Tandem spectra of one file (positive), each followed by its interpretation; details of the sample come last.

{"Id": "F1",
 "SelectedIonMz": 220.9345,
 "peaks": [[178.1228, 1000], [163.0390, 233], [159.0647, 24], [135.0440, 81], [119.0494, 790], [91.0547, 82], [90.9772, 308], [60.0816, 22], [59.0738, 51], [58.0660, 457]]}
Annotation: No confident match or formula. RT = 62 s

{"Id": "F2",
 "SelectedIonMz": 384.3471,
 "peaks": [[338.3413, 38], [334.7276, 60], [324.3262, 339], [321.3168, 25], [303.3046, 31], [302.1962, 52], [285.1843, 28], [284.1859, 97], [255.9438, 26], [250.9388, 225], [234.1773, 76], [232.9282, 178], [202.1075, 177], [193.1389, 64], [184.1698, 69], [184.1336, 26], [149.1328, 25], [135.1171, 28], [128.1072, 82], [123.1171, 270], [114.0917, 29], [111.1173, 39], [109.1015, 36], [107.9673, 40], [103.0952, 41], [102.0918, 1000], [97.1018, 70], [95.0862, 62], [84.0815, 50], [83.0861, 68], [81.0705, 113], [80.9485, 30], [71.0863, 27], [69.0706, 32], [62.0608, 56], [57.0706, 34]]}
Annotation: Likely formula C23H45NO3 ([M+H]+, ion C23H46NO3+). RT = 63 s.
Fragment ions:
324.3262 = C21H42NO+
184.1698 = C11H22NO+
128.1072 = C7H14NO+
102.0918 = C5H12NO+
97.1018 = C7H13+
95.0862 = C7H11+
84.0815 = C5H10N+
83.0861 = C6H11+
81.0705 = C6H9+
62.0608 = C2H8NO+
Possible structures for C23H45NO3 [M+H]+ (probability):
CCCCCCCCCCCC(=O)OC1CC(C)(C)N(CCO)C(C)(C)C1 (in silico) 0.08
CCCCCCCCCCCC(=O)OC1CC(C)(C)N(O)C(CC)(CC)C1 0.06
other 0.86

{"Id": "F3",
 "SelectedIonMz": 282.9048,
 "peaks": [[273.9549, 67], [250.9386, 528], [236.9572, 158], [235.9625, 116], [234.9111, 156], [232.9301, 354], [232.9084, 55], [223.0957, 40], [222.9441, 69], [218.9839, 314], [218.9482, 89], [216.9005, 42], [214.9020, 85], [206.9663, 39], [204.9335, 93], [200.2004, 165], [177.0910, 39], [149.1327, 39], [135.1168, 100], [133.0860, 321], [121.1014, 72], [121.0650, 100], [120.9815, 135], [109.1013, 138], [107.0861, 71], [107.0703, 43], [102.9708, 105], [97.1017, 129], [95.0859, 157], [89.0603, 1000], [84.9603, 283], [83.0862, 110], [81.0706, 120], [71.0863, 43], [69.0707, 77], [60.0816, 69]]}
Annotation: Fragments with one fitting formula: 81.0706 C6H9+, 69.0707 C5H9+, 60.0816 C3H10N+. RT = 63 s

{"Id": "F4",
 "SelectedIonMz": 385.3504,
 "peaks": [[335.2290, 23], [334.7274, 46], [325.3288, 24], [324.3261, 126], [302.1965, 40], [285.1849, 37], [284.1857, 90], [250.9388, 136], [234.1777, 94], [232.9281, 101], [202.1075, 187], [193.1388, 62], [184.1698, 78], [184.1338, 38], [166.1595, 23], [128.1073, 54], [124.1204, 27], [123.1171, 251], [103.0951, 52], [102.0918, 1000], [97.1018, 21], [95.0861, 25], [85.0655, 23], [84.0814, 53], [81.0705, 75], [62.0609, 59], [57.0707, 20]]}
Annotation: The ion is C23H46NO3+. What was isolated is the M+1 isotope of that ion. RT = 63 s

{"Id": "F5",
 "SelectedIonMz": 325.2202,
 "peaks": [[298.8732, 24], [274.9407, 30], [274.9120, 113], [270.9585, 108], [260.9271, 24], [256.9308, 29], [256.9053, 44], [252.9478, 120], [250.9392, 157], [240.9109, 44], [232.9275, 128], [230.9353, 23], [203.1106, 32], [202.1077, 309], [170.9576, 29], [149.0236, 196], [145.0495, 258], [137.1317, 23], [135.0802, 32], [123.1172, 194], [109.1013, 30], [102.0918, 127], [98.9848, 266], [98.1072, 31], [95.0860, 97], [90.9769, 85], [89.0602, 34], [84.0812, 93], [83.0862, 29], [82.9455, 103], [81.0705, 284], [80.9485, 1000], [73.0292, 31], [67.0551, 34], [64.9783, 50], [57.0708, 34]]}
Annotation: Ion formula probably C18H30NO4+. What was isolated is the M+1 isotope of that ion. RT = 64 s

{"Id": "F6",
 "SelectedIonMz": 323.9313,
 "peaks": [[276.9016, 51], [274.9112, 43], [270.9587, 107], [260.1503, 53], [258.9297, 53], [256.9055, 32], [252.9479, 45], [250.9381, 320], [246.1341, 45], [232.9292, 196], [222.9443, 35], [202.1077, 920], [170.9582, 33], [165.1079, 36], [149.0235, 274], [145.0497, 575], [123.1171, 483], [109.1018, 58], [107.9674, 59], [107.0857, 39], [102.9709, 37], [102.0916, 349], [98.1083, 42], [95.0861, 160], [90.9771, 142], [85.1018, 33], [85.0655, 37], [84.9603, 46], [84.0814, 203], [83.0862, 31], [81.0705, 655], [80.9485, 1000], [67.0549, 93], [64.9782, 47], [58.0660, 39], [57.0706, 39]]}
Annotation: Reads as inorganic or metal-containing ion. This scan alone may not settle the call. RT = 64 s

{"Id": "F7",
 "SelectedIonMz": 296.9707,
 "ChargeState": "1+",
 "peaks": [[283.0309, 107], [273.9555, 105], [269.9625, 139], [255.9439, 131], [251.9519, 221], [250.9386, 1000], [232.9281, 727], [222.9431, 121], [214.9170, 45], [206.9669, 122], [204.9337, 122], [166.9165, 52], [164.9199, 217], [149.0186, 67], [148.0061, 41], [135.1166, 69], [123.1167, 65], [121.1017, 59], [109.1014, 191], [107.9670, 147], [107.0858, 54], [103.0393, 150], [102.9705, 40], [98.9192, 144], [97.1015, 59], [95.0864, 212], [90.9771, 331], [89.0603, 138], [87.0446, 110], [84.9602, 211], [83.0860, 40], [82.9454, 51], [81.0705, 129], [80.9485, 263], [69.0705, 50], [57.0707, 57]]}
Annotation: Fragments with one fitting formula: 95.0864 C7H11+, 89.0603 C4H9O2+, 87.0446 C4H7O2+, 81.0705 C6H9+, 57.0707 C4H9+. RT = 64 s

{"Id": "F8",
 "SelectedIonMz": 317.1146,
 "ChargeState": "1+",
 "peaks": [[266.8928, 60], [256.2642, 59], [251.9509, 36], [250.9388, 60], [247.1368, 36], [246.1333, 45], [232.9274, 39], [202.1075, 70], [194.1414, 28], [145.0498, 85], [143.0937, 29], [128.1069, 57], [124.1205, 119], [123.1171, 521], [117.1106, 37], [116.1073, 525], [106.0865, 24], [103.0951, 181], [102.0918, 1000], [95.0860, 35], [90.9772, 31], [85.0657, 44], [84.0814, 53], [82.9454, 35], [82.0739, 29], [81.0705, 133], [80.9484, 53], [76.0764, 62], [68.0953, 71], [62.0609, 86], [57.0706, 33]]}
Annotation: Fragments with one fitting formula: 116.1073 C6H14NO+, 102.0918 C5H12NO+, 84.0814 C5H10N+, 81.0705 C6H9+, 76.0764 C3H10NO+, 62.0609 C2H8NO+. RT = 65 s

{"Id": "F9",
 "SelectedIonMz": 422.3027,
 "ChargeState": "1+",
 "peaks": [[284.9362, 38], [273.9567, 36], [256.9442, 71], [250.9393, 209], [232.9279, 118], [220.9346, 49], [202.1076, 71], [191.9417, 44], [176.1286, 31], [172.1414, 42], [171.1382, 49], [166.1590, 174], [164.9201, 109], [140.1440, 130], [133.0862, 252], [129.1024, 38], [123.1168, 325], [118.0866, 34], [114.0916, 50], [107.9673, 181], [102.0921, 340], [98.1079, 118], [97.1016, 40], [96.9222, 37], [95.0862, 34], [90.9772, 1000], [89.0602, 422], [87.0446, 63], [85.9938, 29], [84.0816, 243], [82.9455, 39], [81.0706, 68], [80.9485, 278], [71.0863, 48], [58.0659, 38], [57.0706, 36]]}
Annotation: The ion is C23H45KNO3+. This ion alone may not settle the call. RT = 65 s

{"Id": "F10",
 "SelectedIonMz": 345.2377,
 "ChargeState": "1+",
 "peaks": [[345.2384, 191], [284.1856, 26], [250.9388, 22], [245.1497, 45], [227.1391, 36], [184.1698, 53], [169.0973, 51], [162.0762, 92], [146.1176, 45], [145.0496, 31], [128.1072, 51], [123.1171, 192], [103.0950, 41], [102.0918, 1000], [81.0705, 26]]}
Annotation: Likely formula C17H32N2O5 ([M+H]+, ion C17H33N2O5+). RT = 66 s.
Fragment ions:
345.2384 = C17H33N2O5+ (precursor)
245.1497 = C11H21N2O4+
184.1698 = C11H22NO+
169.0973 = C8H13N2O2+
162.0762 = C6H12NO4+
146.1176 = C7H16NO2+
128.1072 = C7H14NO+
102.0918 = C5H12NO+
Possible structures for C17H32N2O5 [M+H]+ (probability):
CC1(C)CC(OC(=O)CCC(=O)OCCN)CC(C)(C)N1CCO (in silico) 0.15
other 0.85

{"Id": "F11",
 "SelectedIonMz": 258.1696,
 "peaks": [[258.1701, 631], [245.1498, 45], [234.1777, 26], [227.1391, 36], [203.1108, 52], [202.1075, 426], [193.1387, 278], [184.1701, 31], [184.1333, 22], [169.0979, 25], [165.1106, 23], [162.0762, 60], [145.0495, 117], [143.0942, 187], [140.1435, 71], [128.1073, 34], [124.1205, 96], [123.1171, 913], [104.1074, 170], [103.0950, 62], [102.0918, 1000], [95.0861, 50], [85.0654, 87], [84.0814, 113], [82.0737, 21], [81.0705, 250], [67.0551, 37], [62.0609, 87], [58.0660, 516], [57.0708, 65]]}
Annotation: Likely formula C13H23NO4 ([M+H]+, ion C13H24NO4+). RT = 66 s.
Fragment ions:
258.1701 = C13H24NO4+ (precursor)
202.1075 = C9H16NO4+
162.0762 = C6H12NO4+
145.0495 = C6H9O4+
140.1435 = C9H18N+
104.1074 = C5H14NO+
102.0918 = C5H12NO+
95.0861 = C7H11+
85.0654 = C5H9O+
84.0814 = C5H10N+
81.0705 = C6H9+
62.0609 = C2H8NO+
58.0660 = C3H8N+
57.0708 = C4H9+

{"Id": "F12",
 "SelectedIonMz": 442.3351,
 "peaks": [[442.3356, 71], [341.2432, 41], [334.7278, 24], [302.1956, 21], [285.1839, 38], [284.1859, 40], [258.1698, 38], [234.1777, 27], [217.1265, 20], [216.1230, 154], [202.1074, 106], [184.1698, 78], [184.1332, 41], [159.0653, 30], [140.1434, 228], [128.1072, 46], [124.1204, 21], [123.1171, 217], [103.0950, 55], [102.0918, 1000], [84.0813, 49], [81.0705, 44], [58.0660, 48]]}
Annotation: Formula candidates: C25H48NO3S+ (score 0.80, explains 58%). Top candidate: [M+H]+ of C25H47NO3S. If C25H48NO3S+: fragments: 184.1698 C11H22NO+, 184.1332 C10H18NO2+, 140.1434 C9H18N+, 128.1072 C7H14NO+, 102.0918 C5H12NO+, 84.0813 C5H10N+, 81.0705 C6H9+, 58.0660 C3H8N+. RT = 66 s

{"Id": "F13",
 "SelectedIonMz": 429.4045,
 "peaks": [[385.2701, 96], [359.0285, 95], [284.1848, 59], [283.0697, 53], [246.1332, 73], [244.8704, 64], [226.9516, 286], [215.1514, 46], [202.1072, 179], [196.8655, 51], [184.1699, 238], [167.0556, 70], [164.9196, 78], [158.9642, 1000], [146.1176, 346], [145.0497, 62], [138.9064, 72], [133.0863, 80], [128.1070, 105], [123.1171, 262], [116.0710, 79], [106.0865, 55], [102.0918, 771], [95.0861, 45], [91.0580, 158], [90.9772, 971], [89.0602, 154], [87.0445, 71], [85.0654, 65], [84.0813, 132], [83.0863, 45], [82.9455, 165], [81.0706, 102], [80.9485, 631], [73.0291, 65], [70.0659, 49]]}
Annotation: Fragments with one fitting formula: 133.0863 C6H13O3+, 116.0710 C5H10NO2+, 106.0865 C4H12NO2+, 102.0918 C5H12NO+, 89.0602 C4H9O2+, 87.0445 C4H7O2+, 85.0654 C5H9O+, 84.0813 C5H10N+, 81.0706 C6H9+, 73.0291 C3H5O2+. Often a marker: 89.0602 (polyethylene glycol unit); isomers are possible. RT = 67 s

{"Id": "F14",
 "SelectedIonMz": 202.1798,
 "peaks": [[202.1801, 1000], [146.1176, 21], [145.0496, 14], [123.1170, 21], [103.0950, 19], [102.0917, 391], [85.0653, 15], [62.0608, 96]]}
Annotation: [M+H]+ of C11H23NO2, probably 4-Hydroxy-1-(2-hydroxyethyl)-2,2,6,6-tetramethylpiperidine, CC1(C)CC(O)CC(C)(C)N1CCO. Class: Piperidines. RT = 68 s.
Fragment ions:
202.1801 = C11H24NO2+ (precursor)
146.1176 = C7H16NO2+
102.0917 = C5H12NO+
62.0608 = C2H8NO+
Possible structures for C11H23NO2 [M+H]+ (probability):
4-Hydroxy-1-(2-hydroxyethyl)-2,2,6,6-tetramethylpiperidine, CC1(C)CC(O)CC(C)(C)N1CCO 0.78
1-(2-hydroxyethyl)-2,2,5,6-tetramethylpiperidin-4-ol, CC1C(O)CC(C)(C)N(CCO)C1C 0.04
1-(2-hydroxyethyl)-2,2,5,5-tetramethylpiperidin-4-ol, CC1(C)CN(CCO)C(C)(C)CC1O 0.04
other 0.14

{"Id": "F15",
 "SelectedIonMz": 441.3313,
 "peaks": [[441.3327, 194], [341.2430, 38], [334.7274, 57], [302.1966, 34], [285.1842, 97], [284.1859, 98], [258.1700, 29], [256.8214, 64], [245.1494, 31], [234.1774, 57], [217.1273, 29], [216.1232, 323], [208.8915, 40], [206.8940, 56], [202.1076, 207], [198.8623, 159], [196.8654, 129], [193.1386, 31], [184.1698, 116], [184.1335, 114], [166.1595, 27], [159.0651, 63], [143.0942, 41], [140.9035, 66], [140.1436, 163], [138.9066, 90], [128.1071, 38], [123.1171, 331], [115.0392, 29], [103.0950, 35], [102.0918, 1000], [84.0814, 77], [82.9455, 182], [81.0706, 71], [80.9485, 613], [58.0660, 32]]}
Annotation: Fragments with one fitting formula: 140.1436 C9H18N+, 102.0918 C5H12NO+, 84.0814 C5H10N+, 81.0706 C6H9+. RT = 69 s

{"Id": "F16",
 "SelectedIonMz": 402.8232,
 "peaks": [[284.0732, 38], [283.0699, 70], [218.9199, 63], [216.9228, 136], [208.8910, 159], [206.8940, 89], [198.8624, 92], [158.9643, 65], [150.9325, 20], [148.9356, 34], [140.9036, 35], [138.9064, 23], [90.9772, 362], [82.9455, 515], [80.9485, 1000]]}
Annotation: Reads as inorganic or metal-containing ion. RT = 69 s

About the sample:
Organism: Mus musculus
Acquired on: Q Exactive Plus
Dose: 0
Strain: Neuro-2a
Material: cells
Treatment: untreated control
Title: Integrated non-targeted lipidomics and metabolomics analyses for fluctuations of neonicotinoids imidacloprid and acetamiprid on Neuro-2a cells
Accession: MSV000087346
